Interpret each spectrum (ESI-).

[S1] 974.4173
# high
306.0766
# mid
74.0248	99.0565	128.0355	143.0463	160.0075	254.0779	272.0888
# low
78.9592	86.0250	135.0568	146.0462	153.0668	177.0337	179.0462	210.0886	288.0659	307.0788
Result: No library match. No formula scored well. By mass alone: 143.0463 C5H7N2O3-, 128.0355 C5H6NO3-, 99.0565 C4H7N2O-, 74.0248 C2H4NO2-. Collision energy 27.5.

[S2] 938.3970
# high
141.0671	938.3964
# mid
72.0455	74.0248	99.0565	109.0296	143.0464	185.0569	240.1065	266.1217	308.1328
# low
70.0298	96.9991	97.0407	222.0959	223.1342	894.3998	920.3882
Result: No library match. No formula scored well. Precursor loses H2O to 920.3882. By mass alone: 143.0464 C5H7N2O3-, 141.0671 C6H9N2O2-, 109.0296 C6H5O2-, 99.0565 C4H7N2O-, 97.0407 C4H5N2O-, 74.0248 C2H4NO2-, 72.0455 C3H6NO-, 70.0298 C3H4NO-. Commonly read as 74.0248 (glycinate), though other structures fit. Collision energy 27.5.

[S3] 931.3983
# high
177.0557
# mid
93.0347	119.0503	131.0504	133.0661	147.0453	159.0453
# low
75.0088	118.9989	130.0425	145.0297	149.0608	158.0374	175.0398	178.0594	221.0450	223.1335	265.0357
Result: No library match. No formula scored well. By mass alone: 131.0504 C9H7O-, 119.0503 C8H7O-, 93.0347 C6H5O-. Commonly read as 93.0347 (phenolate), though other structures fit. Collision energy 27.5.

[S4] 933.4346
# high
71.0139 [C3H3O2-]	101.0245 [C4H5O3-]	413.2183 [C21H33O8-]	431.2286
# mid
73.0295 [C3H5O2-]	85.0296 [C4H5O2-]	89.0246 [C3H5O3-]	113.0246 [C5H5O3-]	161.0457 [C6H9O5-]	353.1974 [C19H29O6-]	371.2077 [C19H31O7-]	389.2179	432.2339
# low
83.0138 [C4H3O2-]	95.0141 [C5H3O2-]	119.0352 [C4H7O4-]	209.1543	414.2229
Result: Ion formula probably C44H69O21-. Collision energy 27.5.

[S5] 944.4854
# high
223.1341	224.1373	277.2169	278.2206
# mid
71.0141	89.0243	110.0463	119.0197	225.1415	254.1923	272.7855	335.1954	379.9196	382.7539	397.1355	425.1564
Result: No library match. No formula scored well. By mass alone: 89.0243 C3H5O3-, 71.0141 C3H3O2-. Commonly read as 89.0243 (lactate), though other structures fit. Collision energy 27.5.

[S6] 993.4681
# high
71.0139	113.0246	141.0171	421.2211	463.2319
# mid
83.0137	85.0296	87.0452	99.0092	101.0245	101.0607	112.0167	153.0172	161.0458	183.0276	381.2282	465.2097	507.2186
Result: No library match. No formula scored well. By mass alone: 161.0458 C6H9O5-, 113.0246 C5H5O3-, 101.0607 C5H9O2-, 101.0245 C4H5O3-, 99.0092 C4H3O3-, 87.0452 C4H7O2-, 85.0296 C4H5O2-, 83.0137 C4H3O2-, 71.0139 C3H3O2-. Commonly read as 113.0246 (hexuronic acid or hexose fragment), though other structures fit. Collision energy 27.5.

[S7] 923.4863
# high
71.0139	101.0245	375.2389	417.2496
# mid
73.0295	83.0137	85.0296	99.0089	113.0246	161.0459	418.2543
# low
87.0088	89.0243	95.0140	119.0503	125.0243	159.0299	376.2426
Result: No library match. No formula scored well. By mass alone: 161.0459 C6H9O5-, 113.0246 C5H5O3-, 101.0245 C4H5O3-, 99.0089 C4H3O3-, 85.0296 C4H5O2-, 83.0137 C4H3O2-, 73.0295 C3H5O2-, 71.0139 C3H3O2-. Commonly read as 161.0459 (hexose fragment), 113.0246 (hexuronic acid or hexose fragment), though other structures fit. Collision energy 27.5.

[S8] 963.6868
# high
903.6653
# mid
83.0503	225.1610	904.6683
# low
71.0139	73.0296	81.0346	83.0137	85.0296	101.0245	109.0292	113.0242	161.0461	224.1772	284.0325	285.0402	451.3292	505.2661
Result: Ion formula probably C50H91N8O10-. Collision energy 27.5.

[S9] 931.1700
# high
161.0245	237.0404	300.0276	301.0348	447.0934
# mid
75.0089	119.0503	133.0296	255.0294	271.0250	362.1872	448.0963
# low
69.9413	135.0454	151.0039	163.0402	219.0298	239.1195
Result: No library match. No formula scored well. By mass alone: 119.0503 C8H7O-, 75.0089 C2H3O3-. Collision energy 27.5.

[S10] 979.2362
# high
121.0296 [C7H5O2-]	271.0248	300.0276 [C15H8O7-•]	301.0349	463.0884 [C21H19O12-]
# mid
101.0245 [C4H5O3-]	151.0038	255.0300	464.0914
# low
71.0138	73.0295 [C3H5O2-]	135.0452	163.0403	178.9988	205.0717	243.0299 [C13H7O5-]	272.0293	309.0984
Result: Likely formula C42H46O24 ([M+HCOO]-, ion C43H47O26-). Likely class: Flavonoids. Collision energy 27.5.

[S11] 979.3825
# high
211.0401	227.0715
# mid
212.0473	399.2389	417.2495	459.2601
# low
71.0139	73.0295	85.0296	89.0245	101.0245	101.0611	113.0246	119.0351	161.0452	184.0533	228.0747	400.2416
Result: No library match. No formula scored well. By mass alone: 101.0245 C4H5O3-, 71.0139 C3H3O2-. Collision energy 27.5.

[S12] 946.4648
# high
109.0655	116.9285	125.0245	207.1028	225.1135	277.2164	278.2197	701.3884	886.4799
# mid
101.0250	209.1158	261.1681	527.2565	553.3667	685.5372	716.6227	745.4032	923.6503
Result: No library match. No formula scored well. By mass alone: 125.0245 C6H5O3-, 101.0250 C4H5O3-. Collision energy 27.5.

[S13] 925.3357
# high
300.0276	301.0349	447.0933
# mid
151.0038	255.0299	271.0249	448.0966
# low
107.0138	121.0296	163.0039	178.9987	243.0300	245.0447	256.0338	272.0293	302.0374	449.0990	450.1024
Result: Ion formula probably C43H57O22-. Collision energy 27.5.

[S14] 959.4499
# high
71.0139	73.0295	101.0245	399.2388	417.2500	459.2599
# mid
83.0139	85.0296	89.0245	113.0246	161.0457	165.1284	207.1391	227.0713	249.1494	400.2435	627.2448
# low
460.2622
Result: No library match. No formula scored well. By mass alone: 161.0457 C6H9O5-, 113.0246 C5H5O3-, 101.0245 C4H5O3-, 89.0245 C3H5O3-, 85.0296 C4H5O2-, 83.0139 C4H3O2-, 73.0295 C3H5O2-, 71.0139 C3H3O2-. Commonly read as 161.0457 (hexose fragment), 113.0246 (hexuronic acid or hexose fragment), 89.0245 (lactate), though other structures fit. Collision energy 27.5.

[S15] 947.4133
# high
71.0138 [C3H3O2-]	73.0295 [C3H5O2-]	101.0244 [C4H5O3-]	163.1128 [C11H15O-]	181.1234 [C11H17O2-]	205.1234 [C13H17O2-]	427.1970	431.2283
# mid
85.0295 [C4H5O2-]	89.0244 [C3H5O3-]	113.0246 [C5H5O3-]	161.0454 [C6H9O5-]	187.1128 [C13H15O-]	189.1283 [C13H17O-]	190.0998 [C12H14O2-•]	349.1648	367.1759	389.2176
Result: Ion formula probably C44H67O22-. Collision energy 27.5.

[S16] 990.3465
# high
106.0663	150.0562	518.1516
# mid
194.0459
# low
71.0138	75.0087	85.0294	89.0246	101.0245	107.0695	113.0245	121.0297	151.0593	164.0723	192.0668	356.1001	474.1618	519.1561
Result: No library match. No formula scored well. By mass alone: 150.0562 C8H8NO2-, 106.0663 C7H8N-. Collision energy 27.5.

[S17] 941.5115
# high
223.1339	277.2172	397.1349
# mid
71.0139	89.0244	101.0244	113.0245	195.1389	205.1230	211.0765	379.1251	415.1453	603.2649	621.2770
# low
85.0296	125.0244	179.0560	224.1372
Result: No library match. No formula scored well. By mass alone: 125.0244 C6H5O3-, 113.0245 C5H5O3-, 101.0244 C4H5O3-, 89.0244 C3H5O3-, 85.0296 C4H5O2-, 71.0139 C3H3O2-. Commonly read as 89.0244 (lactate), though other structures fit. Collision energy 27.5.

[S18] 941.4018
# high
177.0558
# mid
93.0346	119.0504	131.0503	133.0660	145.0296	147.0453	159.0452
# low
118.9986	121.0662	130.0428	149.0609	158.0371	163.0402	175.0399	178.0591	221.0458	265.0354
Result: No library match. No formula scored well. By mass alone: 133.0660 C9H9O-, 131.0503 C9H7O-, 119.0504 C8H7O-, 93.0346 C6H5O-. Commonly read as 93.0346 (phenolate), though other structures fit. Collision energy 27.5.

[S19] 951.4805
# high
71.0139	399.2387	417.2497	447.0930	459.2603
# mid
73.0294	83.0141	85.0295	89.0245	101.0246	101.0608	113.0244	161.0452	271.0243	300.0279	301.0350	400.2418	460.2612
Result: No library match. No formula scored well. By mass alone: 113.0244 C5H5O3-, 101.0608 C5H9O2-, 101.0246 C4H5O3-, 89.0245 C3H5O3-, 85.0295 C4H5O2-, 83.0141 C4H3O2-, 73.0294 C3H5O2-, 71.0139 C3H3O2-. Commonly read as 113.0244 (hexuronic acid or hexose fragment), 89.0245 (lactate), though other structures fit. Collision energy 27.5.

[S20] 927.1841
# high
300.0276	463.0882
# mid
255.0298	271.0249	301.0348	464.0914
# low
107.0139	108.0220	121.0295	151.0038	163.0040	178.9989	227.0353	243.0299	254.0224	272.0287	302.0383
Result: Composition C42H39O24-; not identified further. Collision energy 27.5.

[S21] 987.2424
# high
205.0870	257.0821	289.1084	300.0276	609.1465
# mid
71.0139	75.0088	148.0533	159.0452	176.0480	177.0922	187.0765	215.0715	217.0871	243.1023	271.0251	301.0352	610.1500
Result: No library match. No formula scored well. By mass alone: 75.0088 C2H3O3-, 71.0139 C3H3O2-. Collision energy 27.5.

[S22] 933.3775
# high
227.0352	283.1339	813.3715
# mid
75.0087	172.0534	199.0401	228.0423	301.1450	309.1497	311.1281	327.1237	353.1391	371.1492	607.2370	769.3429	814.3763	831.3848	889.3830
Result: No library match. No formula scored well. By mass alone: 75.0087 C2H3O3-. Collision energy 27.5.

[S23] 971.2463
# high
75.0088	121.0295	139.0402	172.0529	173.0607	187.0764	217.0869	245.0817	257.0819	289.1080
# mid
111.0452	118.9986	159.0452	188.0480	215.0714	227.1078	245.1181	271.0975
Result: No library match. No formula scored well. By mass alone: 139.0402 C7H7O3-, 121.0295 C7H5O2-, 111.0452 C6H7O2-, 75.0088 C2H3O3-. Collision energy 27.5.

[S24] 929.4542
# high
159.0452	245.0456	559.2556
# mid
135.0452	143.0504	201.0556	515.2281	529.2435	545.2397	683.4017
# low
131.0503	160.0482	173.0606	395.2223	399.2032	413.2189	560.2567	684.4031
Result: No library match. No formula scored well. By mass alone: 143.0504 C10H7O-, 131.0503 C9H7O-. Collision energy 27.5.

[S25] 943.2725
# high
115.0766 [C6H11O2-]	300.0276 [C15H8O7-•]	301.0350	447.0934 [C21H19O11-]
# mid
71.0139 [C3H3O2-]	89.0245 [C3H5O3-]	101.0245 [C4H5O3-]	131.0351 [C5H7O4-]	149.0456 [C5H9O5-]	151.0038	233.0667 [C9H13O7-]	255.0298	271.0247	448.0963
# low
191.0563 [C7H11O6-]	243.0297 [C13H7O5-]	289.1295 [C13H21O7-]	331.1398
Result: Ion formula probably C41H51O25-. Collision energy 27.5.

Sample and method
Species named by the depositors: Nephrolepis auriculata
Acquired on: Q Exactive
Project: Reference metabolome of Nephrolepis auriculata, several tissues, redundant spectra removed
